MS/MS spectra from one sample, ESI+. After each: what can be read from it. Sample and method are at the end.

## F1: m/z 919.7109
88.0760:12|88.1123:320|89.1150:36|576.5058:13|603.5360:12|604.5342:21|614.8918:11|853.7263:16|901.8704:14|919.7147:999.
Tentative composition C57H100KO6+. Another ion of the same compound would help confirm this. Retention 619 s.

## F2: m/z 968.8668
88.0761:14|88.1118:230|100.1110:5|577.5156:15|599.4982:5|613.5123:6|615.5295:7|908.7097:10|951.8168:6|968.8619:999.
Tentative composition C62H114NO6+. A better scan would help confirm this. (p = 0.75). Retention 620 s.
Assigned peaks: 577.5156: C37H69O4+ | 968.8619: C62H114NO6+ precursor

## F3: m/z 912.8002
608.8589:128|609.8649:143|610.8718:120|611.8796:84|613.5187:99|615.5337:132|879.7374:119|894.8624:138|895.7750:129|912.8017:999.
Ion formula C58H106NO6+; adduct and structure open. Class: Glycerolipids. A better scan would help confirm this. (p = 0.97). Retention 624 s.
Assigned peaks: 613.5187: C40H69O4+ | 615.5337: C40H71O4+ | 895.7750: C58H103O6+ loss of NH3 | 912.8017: C58H106NO6+ precursor

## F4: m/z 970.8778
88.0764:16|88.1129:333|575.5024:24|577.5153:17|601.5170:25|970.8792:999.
Tentative composition C62H116NO6+. A better scan would help confirm this. (p = 0.80). Retention 625 s.
Assigned peaks: 575.5024: C37H67O4+ | 577.5153: C37H69O4+ | 601.5170: C39H69O4+ | 970.8792: C62H116NO6+ precursor

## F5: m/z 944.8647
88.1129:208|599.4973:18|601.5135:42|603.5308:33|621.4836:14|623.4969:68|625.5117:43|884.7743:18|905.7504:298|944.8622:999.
Tentative composition C60H114NO6+. Retention 627 s.

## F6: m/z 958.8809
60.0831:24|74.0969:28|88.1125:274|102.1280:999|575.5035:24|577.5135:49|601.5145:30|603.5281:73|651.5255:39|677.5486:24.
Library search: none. Formula: undetermined. Low-mass fragments fit 102.1280 C6H16N+, 88.1125 C5H14N+. Retention 627 s.

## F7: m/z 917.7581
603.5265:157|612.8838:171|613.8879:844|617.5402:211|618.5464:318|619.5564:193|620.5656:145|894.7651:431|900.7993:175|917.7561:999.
Ion formula C58H102NaO6+; adduct and structure open. Another ion of the same compound would help confirm this. Retention 632 s.

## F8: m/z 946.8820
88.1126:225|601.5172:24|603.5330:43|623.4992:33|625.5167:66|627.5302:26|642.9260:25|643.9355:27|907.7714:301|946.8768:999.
Tentative composition C60H116NO6+. Retention 639 s.

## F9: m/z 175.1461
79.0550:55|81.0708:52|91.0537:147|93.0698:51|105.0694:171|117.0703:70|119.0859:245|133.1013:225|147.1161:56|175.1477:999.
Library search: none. Formula: undetermined. Low-mass fragments fit 147.1161 C11H15+, 105.0694 C8H9+, 93.0698 C7H9+, 91.0537 C7H7+, 81.0708 C6H9+. Retention 643 s.

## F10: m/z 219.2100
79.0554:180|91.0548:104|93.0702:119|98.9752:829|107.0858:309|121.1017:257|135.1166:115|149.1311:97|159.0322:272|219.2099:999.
Tentative composition C16H27+. Retention 643 s.

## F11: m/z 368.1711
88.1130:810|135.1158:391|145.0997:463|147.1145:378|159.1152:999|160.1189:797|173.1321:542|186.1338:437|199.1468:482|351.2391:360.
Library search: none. Formula: undetermined. Low-mass fragments fit 173.1321 C13H17+, 88.1130 C5H14N+. Retention 644 s.

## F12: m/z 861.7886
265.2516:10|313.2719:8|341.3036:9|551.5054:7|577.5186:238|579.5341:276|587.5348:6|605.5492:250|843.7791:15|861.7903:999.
Tentative composition C55H105O6+. Retention 648 s.
Assigned peaks: 577.5186: C37H69O4+ | 579.5341: C37H71O4+ | 605.5492: C39H73O4+ | 843.7791: C55H103O5+ loss of H2O | 861.7903: C55H105O6+ precursor

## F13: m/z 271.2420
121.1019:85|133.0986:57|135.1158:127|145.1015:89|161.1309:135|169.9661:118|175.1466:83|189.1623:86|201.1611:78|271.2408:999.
Tentative composition C20H31+. Retention 656 s.

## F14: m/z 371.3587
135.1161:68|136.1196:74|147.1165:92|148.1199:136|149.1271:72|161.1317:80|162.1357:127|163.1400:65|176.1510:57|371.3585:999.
Tentative composition C27H45+. The selected precursor is its M+2 isotope peak. Retention 656 s.

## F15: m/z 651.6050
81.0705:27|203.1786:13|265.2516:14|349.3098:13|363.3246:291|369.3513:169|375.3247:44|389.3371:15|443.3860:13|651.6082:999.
Tentatively the lipid CE 18:1 (C45H78O2, [M+H]+). (p = 0.58). Retention 657 s.
Assigned peaks: 81.0705: C6H9+ | 203.1786: C15H23+ | 265.2516: C18H33O+ | 349.3098: C23H41O2+ | 363.3246: C24H43O2+ | 369.3513: C27H45+ | 375.3247: C25H43O2+ | 443.3860: C30H51O2+ | 651.6082: C45H79O2+ precursor

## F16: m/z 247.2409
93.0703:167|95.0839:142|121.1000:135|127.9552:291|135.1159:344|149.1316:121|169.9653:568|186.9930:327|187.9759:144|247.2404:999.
Ion formula C18H31+; adduct and structure open. Retention 659 s.

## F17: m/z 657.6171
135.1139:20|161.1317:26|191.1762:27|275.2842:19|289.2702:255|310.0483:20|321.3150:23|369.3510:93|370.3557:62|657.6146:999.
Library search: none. Formula: undetermined. Low-mass fragments fit 161.1317 C12H17+. Retention 660 s.

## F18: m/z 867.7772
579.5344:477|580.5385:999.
Tentative composition C55H104NaO5+. Retention 660 s.

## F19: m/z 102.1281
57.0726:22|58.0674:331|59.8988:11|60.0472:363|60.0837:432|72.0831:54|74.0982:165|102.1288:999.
Tentative composition C6H16N+. Much of the strong signal is not assigned to this ion. Retention 676 s.

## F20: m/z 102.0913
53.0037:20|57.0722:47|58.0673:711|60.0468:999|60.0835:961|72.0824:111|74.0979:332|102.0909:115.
Tentative composition C5H12NO+. Much of the strong signal is not assigned to this ion. Retention 686 s.

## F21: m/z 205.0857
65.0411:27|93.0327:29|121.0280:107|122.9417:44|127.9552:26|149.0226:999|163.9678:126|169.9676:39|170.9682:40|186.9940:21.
[M+H-H2O]+ of C12H14O4; probably Monobutyl phthalate, CCCCOC(=O)c1ccccc1C(=O)O or a near isomer. Class: Benzene and substituted derivatives. (p = 0.83). Retention 687 s.
Candidates for C12H14O4 [M+H-H2O]+, with the chance of each: Monobutyl phthalate, CCCCOC(=O)c1ccccc1C(=O)O: 0.40 | something else: 0.60
Assigned peaks: 121.0280: C7H5O2+ loss of C5H8O | 149.0226: C8H5O3+ loss of C4H8

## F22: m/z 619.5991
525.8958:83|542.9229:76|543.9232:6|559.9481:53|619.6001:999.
Reads as inorganic or metal-containing ion. A better scan would help confirm this. (p = 0.78). Retention 689 s.

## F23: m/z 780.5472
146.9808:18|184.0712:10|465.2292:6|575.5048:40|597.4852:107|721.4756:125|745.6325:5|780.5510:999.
Ion C42H80NNaO8P+, likely [M+Na]+ of C42H80NO8P; structure open. Class: Glycerophospholipids. (p = 0.81). Retention 690 s.
Assigned peaks: 146.9808: C2H5NaO4P+ | 575.5048: C37H67O4+ | 721.4756: C39H71NaO8P+ loss of C3H9N | 780.5510: C42H80NNaO8P+ precursor

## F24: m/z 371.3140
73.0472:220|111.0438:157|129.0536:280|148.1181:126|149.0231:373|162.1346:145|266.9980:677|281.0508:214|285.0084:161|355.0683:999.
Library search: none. Formula: undetermined. Retention 691 s.

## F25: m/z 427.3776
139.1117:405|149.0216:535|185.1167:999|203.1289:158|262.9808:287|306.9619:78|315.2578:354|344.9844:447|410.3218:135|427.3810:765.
Ion C26H51O4+, likely [M+H]+ of C26H50O4; structure open. Retention 694 s.

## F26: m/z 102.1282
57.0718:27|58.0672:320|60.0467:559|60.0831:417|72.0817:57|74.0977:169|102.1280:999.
Tentative composition C6H16N+. Much of the strong signal is not assigned to this ion. Retention 696 s.

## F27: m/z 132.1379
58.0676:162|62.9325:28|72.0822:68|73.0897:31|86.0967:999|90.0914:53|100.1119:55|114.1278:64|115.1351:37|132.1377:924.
Ion C7H18NO+, likely [M+H]+ of C7H17NO; structure open. Class: Organonitrogen compounds. (p = 0.78). Retention 701 s.
Candidates for C7H17NO [M+H]+, with the chance of each: N-methyl-N-propylpropan-1-amine oxide, CCC[N+](C)([O-])CCC (in silico): 0.13 | something else: 0.87
Assigned peaks: 86.0967: C5H12N+ loss of C2H6O | 90.0914: C4H12NO+ loss of C3H6 | 100.1119: C6H14N+ loss of CH4O | 114.1278: C7H16N+ loss of H2O | 132.1377: C7H18NO+ precursor

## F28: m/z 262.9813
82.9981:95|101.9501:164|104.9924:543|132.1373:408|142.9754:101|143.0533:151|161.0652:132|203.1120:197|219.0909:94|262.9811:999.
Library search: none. Formula: undetermined. Retention 712 s.

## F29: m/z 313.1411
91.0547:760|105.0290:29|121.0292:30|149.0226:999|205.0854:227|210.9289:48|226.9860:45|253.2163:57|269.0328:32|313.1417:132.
[M+H]+ of C19H20O4; probably Benzyl butyl phthalate, CCCCOC(=O)c1ccccc1C(=O)OCc1ccccc1 or a near isomer. Class: Benzene and substituted derivatives. (p = 0.80). Retention 713 s.
Candidates for C19H20O4 [M+H]+, with the chance of each: Benzyl butyl phthalate, CCCCOC(=O)c1ccccc1C(=O)OCc1ccccc1: 0.44 | something else: 0.56
Assigned peaks: 91.0547: C7H7+ | 149.0226: C8H5O3+ | 205.0854: C12H13O3+ | 313.1417: C19H21O4+ precursor

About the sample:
Source: Homo sapiens
Preparation in this study: Serum lipid extraction.
Material: serum
Method: LC-QTOF positive mode
Clinical group: benign multiple sclerosis
Study: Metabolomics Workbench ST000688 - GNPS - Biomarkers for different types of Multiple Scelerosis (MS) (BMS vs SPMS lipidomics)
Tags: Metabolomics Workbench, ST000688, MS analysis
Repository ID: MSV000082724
